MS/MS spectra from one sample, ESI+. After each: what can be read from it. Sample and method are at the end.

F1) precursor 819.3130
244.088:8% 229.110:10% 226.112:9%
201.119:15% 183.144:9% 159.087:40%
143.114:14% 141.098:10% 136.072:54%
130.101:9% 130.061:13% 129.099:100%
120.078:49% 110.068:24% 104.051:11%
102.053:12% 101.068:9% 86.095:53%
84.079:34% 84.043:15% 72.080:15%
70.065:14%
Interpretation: Fragments with one fitting formula: 72.080 C4H10N+, 70.065 C4H8N+. Formula: undetermined. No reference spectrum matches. Eluted at 322 s.

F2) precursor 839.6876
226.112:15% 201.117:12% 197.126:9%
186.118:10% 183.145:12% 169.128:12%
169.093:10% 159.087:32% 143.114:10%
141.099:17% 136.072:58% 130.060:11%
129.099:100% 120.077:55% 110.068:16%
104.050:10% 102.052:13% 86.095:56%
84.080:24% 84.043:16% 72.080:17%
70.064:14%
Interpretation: Fragments with one fitting formula: 84.080 C5H10N+, 72.080 C4H10N+, 70.064 C4H8N+. Commonly read as 84.080 (lysine or pipecolate immonium), though other structures fit. Formula: undetermined. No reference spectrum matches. Eluted at 321 s.

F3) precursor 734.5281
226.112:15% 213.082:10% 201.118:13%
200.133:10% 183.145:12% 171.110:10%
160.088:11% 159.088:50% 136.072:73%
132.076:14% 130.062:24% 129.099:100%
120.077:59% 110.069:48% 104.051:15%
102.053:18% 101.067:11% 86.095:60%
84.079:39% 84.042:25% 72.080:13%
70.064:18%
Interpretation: Fragments with one fitting formula: 72.080 C4H10N+, 70.064 C4H8N+. Commonly read as 70.064 (proline immonium), though other structures fit. Formula: undetermined. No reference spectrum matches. Eluted at 322 s.

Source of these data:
Organism or sample type: Rattus sp.
Mass spectrometer: maXis
Preparation in this study: C18 reversed-phase UHPLC with Bruker maXis Impact, positive polarity LC-MS/MS.
Extract: dilution 1X
Material: pelvic floor muscle
Project: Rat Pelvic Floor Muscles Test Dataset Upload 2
